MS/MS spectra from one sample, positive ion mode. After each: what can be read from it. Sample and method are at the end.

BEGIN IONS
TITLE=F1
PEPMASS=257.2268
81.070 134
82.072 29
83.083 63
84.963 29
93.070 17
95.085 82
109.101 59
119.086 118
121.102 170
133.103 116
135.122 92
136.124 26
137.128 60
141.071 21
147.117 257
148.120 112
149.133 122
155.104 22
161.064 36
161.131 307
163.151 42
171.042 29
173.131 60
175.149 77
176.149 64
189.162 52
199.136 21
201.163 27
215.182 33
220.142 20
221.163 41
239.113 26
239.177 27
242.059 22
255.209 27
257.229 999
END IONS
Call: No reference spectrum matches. No confident formula. Small ions: 149.133 C11H17+, 147.117 C11H15+, 119.086 C9H11+, 109.101 C8H13+, 95.085 C7H11+, 93.070 C7H9+, 81.070 C6H9+. Eluted at 5.5 min.

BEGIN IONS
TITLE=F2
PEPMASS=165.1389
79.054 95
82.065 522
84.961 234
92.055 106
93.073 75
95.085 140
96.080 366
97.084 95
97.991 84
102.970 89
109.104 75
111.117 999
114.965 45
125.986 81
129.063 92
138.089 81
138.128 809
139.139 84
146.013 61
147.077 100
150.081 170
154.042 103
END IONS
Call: Ion formula C10H17N2+; adduct and structure open. A better scan would help confirm this. Eluted at 5.3 min.
Ranked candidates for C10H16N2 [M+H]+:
0.08 2,2,5,5-tetramethylhexanedinitrile, CC(C)(C#N)CCC(C)(C)C#N
0.06 2,5-diisocyano-2,5-dimethylhexane, [C-]#[N+]C(C)(C)CCC(C)(C)[N+]#[C-]
0.86 not listed
Fragment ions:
79.054: C6H7+ (C4H10N2 lost)
82.065: C5H8N+ (C5H9N lost)
95.085: C7H11+ (C3H6N2 lost)
96.080: C6H10N+ (C4H7N lost)
111.117: C8H15+ (C2H2N2 lost)
138.128: C9H16N+ (HCN lost)

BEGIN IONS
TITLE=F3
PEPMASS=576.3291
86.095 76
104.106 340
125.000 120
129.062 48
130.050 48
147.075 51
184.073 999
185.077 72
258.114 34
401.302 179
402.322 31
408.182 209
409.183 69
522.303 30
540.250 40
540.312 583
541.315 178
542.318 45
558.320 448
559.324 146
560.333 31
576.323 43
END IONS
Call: Likely the lipid LPC 20:4;O2 (C28H50NO9P, [M+H]+). Eluted at 5.4 min.
Fragment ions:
104.106: C5H14NO+
125.000: C2H6O4P+
130.050: C5H8NO3+
184.073: C5H15NO4P+
558.320: C28H49NO8P+ (H2O lost)

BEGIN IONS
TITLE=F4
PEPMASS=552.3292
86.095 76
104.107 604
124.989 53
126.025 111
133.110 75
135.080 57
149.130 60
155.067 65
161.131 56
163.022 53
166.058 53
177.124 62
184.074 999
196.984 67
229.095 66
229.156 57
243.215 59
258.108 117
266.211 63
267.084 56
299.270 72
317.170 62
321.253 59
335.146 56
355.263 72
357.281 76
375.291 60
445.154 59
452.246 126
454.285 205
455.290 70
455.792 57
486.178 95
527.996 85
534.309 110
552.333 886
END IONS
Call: Ion formula C26H51NO9P+; adduct and structure open. A better scan would help confirm this. Eluted at 5.5 min.
Fragment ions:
104.107: C5H14NO+
135.080: C9H11O+
184.074: C5H15NO4P+
266.211: C16H28NO2+
335.146: C11H28O9P+
355.263: C24H35O2+ (C2H16NO7P lost)
357.281: C24H37O2+ (C2H14NO7P lost)
375.291: C24H39O3+ (C2H12NO6P lost)
454.285: C25H43O5P+•
552.333: C26H51NO9P+ precursor

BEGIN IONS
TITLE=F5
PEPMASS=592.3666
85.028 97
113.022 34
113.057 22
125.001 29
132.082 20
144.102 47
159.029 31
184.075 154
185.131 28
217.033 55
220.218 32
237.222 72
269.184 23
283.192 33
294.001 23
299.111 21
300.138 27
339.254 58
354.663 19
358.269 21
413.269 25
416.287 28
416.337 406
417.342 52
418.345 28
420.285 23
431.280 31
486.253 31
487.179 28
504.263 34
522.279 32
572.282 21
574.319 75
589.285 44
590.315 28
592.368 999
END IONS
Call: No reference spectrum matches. No confident formula. Small ions: 159.029 C6H7O5+, 144.102 C7H14NO2+, 85.028 C4H5O2+. Eluted at 5.5 min.

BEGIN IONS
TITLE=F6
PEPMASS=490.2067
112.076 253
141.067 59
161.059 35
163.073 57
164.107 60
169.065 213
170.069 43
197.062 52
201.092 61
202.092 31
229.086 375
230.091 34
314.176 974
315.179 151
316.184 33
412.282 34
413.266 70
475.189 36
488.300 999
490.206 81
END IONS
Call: Ion C25H32NO9+, likely [M+H]+ of C25H31NO9; structure open. A better scan would help confirm this. Eluted at 5.5 min.
Ranked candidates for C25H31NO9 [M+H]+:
0.12 COc1cc(C=CC=CC=CC(=O)N2CCCCC2)ccc1OC1OC(C(=O)O)C(O)C(O)C1O (in silico)
0.88 not listed
Fragment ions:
112.076: C6H10NO+
164.107: C10H14NO+
169.065: C12H9O+
201.092: C13H13O2+
229.086: C14H13O3+
314.176: C19H24NO3+ (C6H8O6 lost)
490.206: C25H32NO9+ precursor

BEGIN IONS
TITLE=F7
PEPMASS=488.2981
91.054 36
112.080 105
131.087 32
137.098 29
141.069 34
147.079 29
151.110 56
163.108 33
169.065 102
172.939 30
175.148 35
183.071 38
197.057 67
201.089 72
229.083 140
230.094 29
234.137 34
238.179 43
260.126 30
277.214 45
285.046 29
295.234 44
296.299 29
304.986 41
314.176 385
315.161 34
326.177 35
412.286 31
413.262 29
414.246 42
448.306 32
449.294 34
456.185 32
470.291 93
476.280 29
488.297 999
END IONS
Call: Ion formula C26H43NNaO6+; adduct and structure open. Another ion of the same compound would help confirm this. Eluted at 5.5 min.

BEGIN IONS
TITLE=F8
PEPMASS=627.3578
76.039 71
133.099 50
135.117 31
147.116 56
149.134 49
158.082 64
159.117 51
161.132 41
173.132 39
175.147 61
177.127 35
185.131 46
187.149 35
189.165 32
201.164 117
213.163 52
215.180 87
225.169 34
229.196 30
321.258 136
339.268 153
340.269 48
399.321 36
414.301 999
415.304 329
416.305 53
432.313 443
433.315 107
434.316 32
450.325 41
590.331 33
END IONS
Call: Tentatively Glycochenodeoxycholic acid 3-glucuronide, CC(CCC(=O)NCC(=O)O)C1CCC2C3C(O)CC4CC(OC5OC(C(=O)O)C(O)C(O)C5O)CCC4(C)C3CCC12C or a related isomer (C32H51NO11, [M+H]+). What was isolated is the M+1 isotope of that ion. Eluted at 5.5 min.

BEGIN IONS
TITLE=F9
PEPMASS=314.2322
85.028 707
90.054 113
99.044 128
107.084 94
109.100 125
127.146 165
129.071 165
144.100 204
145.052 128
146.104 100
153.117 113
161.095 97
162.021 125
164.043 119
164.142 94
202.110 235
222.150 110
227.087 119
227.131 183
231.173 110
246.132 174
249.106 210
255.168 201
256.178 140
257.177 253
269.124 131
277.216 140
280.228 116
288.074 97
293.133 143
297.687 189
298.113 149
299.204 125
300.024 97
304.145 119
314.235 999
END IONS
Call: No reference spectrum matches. No confident formula. Small ions: 99.044 C5H7O2+, 90.054 C3H8NO2+, 85.028 C4H5O2+. Eluted at 5.4 min.

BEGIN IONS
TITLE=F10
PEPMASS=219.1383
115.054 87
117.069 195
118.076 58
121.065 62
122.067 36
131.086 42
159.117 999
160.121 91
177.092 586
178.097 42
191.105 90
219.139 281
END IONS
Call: Ion formula probably C14H19O2+. The call may need more than this one scan. Eluted at 5.4 min.
Fragment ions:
115.054: C9H7+ (C5H12O2 lost)
121.065: C8H9O+ (C6H10O lost)
131.086: C10H11+ (C4H8O2 lost)
159.117: C12H15+ (C2H4O2 lost)
177.092: C11H13O2+ (C3H6 lost)
219.139: C14H19O2+ precursor

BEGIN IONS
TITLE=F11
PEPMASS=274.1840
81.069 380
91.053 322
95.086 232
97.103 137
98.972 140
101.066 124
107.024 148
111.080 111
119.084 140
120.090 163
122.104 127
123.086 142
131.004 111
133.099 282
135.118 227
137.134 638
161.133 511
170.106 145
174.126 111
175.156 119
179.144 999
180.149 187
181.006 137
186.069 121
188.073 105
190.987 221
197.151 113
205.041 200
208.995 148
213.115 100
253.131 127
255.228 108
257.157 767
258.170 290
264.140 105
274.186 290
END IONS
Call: Ion formula C14H28NO2S+; adduct and structure open. A better scan would help confirm this. Eluted at 5.4 min.

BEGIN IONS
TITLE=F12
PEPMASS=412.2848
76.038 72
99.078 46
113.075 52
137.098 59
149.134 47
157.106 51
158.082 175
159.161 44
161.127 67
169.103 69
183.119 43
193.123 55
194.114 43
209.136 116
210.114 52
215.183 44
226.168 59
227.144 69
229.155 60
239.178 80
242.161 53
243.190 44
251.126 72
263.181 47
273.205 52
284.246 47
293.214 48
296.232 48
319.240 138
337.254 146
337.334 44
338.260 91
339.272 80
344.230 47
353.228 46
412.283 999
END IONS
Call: Ion formula probably C26H38NO3+. May be an in-source fragment. Eluted at 5.5 min.

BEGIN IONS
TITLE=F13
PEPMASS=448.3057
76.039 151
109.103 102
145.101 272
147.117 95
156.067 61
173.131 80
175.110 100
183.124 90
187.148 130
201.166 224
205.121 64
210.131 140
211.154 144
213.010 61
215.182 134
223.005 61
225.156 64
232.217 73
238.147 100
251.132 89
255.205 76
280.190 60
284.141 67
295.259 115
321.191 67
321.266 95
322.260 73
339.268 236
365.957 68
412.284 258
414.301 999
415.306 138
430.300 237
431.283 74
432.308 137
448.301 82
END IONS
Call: Ion formula C26H42NO5+; adduct and structure open. Eluted at 5.5 min.

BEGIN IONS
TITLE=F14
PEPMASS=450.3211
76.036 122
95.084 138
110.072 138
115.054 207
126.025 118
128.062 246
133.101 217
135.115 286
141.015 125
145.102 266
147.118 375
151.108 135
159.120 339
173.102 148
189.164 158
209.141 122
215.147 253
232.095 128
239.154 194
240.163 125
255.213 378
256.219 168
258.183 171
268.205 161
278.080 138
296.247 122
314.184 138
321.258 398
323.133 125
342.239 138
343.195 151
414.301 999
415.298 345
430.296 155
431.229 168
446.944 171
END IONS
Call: Tentatively glycodeoxycholic acid, CC(CCC(=O)NCC(=O)O)C1CCC2C3CCC4CC(O)CCC4(C)C3CC(O)C12C or a related isomer (C26H43NO5, [M+H]+). Eluted at 5.6 min.

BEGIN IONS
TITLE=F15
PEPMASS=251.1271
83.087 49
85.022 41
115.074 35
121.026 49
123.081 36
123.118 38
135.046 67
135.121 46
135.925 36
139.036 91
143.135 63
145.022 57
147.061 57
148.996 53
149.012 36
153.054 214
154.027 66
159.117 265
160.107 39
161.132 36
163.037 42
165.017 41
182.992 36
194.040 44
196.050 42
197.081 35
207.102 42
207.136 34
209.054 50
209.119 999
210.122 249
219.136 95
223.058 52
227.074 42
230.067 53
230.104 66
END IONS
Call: Ion formula probably C14H19O4+. A better scan would help confirm this. Eluted at 5.4 min.

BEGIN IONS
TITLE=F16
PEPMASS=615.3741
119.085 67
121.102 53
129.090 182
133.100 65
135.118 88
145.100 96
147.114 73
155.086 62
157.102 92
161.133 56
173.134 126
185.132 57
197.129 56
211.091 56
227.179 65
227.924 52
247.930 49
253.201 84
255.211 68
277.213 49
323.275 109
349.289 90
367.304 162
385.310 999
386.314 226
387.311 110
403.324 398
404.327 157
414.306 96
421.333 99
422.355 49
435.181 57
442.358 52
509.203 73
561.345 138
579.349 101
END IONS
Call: Ion C32H55O11+, likely [M+H]+ of C32H54O11; structure open. Eluted at 5.5 min.
Fragment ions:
119.085: C9H11+
121.102: C9H13+
129.090: C7H13O2+
133.100: C10H13+
135.118: C10H15+
155.086: C12H11+
157.102: C12H13+
161.133: C12H17+
173.134: C13H17+
227.179: C17H23+
255.211: C19H27+
385.310: C26H41O2+
387.311: C22H43O5+
421.333: C26H45O4+ (C6H10O7 lost)

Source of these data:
Source: Homo sapiens
Mass spectrometer: maXis 4G
Preparation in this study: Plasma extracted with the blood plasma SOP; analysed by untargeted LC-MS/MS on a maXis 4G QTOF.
Material: blood plasma
Clinical group: healthy
Study: Nobel twin study blood plasma
Repository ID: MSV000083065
